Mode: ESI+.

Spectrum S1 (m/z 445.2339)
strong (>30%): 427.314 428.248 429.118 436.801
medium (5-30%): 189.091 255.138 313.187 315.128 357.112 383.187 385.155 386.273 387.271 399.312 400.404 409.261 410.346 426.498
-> Ion formula probably C24H33N2O6+. A better scan would help confirm this. RT = 217 s

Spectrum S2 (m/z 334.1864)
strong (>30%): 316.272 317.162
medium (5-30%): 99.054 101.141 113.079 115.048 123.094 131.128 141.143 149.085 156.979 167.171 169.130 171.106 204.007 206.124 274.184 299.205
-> Ion formula probably C15H28NO7+. A better scan would help confirm this. RT = 219 s

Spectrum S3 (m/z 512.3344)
strong (>30%): 104.107 [C5H14NO+] 184.074 [C5H15NO4P+] 512.335 [precursor]
medium (5-30%): 494.325 [C24H49NO7P+ (H2O lost)]
weak (<5%): 258.110 311.259
-> A weak lead: LPC 16:0;O, C24H50NO8P, [M+H]+. RT = 220 s

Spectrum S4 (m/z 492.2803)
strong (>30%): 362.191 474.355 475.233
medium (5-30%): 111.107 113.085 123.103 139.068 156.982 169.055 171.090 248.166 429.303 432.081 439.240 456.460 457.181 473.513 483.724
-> Ion formula C23H42NO10+; adduct and structure open. A better scan would help confirm this. RT = 223 s

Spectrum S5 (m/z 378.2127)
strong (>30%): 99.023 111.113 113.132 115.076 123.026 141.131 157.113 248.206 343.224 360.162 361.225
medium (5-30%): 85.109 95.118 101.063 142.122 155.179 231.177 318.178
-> By mass alone: 155.179 C11H23+, 115.076 C6H11O2+, 113.132 C8H17+. No confident formula. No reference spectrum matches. RT = 226 s

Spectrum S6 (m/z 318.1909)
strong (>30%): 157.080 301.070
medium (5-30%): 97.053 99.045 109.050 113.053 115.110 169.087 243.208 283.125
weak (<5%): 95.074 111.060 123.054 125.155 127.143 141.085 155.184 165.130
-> Ion formula C15H28NO6+; adduct and structure open. A better scan would help confirm this. Much of the strong signal is not assigned to this ion. RT = 230 s

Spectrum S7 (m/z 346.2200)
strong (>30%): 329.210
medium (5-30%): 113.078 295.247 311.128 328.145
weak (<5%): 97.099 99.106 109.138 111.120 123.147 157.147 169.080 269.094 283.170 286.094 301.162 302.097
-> Ion formula C17H32NO6+; adduct and structure open. A better scan would help confirm this. Much of the strong signal is not assigned to this ion. RT = 232 s

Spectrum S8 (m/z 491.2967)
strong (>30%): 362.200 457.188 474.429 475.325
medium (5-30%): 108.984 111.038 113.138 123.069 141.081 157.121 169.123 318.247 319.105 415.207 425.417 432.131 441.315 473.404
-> By mass alone: 169.123 C10H17O2+. No confident formula. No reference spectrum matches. RT = 234 s

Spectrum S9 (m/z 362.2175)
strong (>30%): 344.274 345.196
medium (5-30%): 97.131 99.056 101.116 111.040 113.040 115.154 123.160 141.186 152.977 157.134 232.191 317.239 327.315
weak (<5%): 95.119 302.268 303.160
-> Ion formula probably C17H32NO7+. A better scan would help confirm this. RT = 238 s

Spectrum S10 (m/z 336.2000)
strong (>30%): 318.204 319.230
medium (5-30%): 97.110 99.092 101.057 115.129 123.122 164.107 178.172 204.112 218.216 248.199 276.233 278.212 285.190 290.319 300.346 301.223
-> By mass alone: 164.107 C10H14NO+, 99.092 C5H11N2+. No confident formula. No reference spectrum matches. RT = 245 s

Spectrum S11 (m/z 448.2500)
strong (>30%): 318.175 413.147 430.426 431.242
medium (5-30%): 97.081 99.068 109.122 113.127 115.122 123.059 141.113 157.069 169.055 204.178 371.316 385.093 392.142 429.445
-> By mass alone: 141.113 C6H13N4+. No confident formula. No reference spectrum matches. RT = 250 s

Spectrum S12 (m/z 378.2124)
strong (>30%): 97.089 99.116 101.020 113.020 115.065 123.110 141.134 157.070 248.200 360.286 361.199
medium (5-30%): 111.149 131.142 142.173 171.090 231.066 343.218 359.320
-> By mass alone: 99.116 C7H15+. No confident formula. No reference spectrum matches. RT = 259 s

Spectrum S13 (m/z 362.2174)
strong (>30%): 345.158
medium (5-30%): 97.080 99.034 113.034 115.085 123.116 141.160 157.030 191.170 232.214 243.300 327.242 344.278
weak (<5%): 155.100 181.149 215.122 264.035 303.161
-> Ion formula C17H32NO7+; adduct and structure open. A better scan would help confirm this. Much of the strong signal is not assigned to this ion. RT = 259 s

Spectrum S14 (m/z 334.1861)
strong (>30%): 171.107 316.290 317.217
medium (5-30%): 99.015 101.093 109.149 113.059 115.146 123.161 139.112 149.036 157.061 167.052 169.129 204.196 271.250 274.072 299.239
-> Ion formula C15H28NO7+; adduct and structure open. A better scan would help confirm this. RT = 262 s

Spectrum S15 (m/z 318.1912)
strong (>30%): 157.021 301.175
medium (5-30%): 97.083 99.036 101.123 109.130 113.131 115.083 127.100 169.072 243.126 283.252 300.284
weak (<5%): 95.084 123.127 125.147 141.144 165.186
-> Ion formula C15H28NO6+; adduct and structure open. A better scan would help confirm this. Much of the strong signal is not assigned to this ion. RT = 262 s

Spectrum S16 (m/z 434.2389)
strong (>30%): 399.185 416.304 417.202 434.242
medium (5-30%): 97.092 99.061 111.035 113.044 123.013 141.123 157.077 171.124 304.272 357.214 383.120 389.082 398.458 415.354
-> Ion formula probably C20H36NO9+. A better scan would help confirm this. RT = 264 s

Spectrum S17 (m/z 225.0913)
strong (>30%): 197.096 [C14H13O+ (CO lost)] 225.091 [precursor]
medium (5-30%): 105.033 [C7H5O+] 165.070 [C13H9+ (C2H4O2 lost)]
-> [M+H-H2O]+ of C15H14O3; best candidate, uncertain: methyl 2-hydroxy-2,2-diphenylacetate, COC(=O)C(O)(c1ccccc1)c1ccccc1. RT = 264 s.
Structure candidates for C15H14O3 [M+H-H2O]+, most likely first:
- methyl 2-hydroxy-2,2-diphenylacetate, COC(=O)C(O)(c1ccccc1)c1ccccc1 0.69
- not listed 0.31

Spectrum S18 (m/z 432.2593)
strong (>30%): 415.232 [C22H31N4O4+ (NH3 lost)]
medium (5-30%): 99.053 113.012 302.235 [C17H28N5+] 387.217 396.280 397.220 414.372
weak (<5%): 111.070 115.059 123.117 125.132 127.018 157.064 169.122 171.087 [C6H11N4O2+] 355.103 381.272
-> Ion formula probably C22H34N5O4+. RT = 267 s

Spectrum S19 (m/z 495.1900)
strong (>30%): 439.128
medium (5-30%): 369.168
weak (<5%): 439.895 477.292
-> Neutral losses: C4H8 to 439.128. Ranked ion formulas (unconfirmed): C21H37O9P2+ (score 0.59, explains 72%); C30H27N2O5+ (score 0.09, explains 66%). The first would be C21H36O9P2 as [M+H]+. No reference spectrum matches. RT = 273 s

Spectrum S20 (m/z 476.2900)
strong (>30%): 459.263 [C29H35N2O3+ (NH3 lost)]
medium (5-30%): 111.072 113.128 123.142 157.104 346.220 399.286 441.228 457.369 458.411
weak (<5%): 99.055 [C4H7N2O+] 125.058 169.162 181.198 215.075 303.284 416.310 425.284
-> Ion formula probably C29H38N3O3+. RT = 274 s

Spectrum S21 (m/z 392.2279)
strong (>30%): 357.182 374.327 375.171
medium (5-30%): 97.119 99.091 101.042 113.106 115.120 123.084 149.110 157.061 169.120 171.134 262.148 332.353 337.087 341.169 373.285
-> Ion formula probably C18H34NO8+. A better scan would help confirm this. RT = 277 s

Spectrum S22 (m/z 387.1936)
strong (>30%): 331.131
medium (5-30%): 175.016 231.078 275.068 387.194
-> Neutral losses: C4H8 to 331.131. Ranked ion formulas (unconfirmed): C19H32O6P+ (score 0.17, explains 100%). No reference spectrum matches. RT = 283 s

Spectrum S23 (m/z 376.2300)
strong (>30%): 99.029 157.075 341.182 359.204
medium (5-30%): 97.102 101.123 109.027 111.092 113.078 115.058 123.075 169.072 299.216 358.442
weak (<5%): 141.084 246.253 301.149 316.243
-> Neutral losses: NH3 to 359.204. By mass alone: 157.075 C10H9N2+, 111.092 C6H11N2+, 97.102 C7H13+. Ranked ion formulas (unconfirmed): C17H31N5NaO3+ (score 0.08, explains 66%). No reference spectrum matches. RT = 287 s

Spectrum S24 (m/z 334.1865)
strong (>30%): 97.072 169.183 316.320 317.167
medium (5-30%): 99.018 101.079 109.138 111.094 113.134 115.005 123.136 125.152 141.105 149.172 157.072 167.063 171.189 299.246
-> Ion formula C15H28NO7+; adduct and structure open. A better scan would help confirm this. RT = 294 s

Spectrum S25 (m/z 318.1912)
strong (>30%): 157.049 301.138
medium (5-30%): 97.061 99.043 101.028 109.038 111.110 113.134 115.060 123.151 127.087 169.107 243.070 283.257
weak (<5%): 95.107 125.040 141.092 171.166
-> Ion formula C15H28NO6+; adduct and structure open. A better scan would help confirm this. Much of the strong signal is not assigned to this ion. RT = 294 s

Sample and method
Organism: Homo sapiens
Mass spectrometer: LTQ Velos ETD
Material: blood plasma
Method: LC-MS/MS lipidomics, positive mode
Clinical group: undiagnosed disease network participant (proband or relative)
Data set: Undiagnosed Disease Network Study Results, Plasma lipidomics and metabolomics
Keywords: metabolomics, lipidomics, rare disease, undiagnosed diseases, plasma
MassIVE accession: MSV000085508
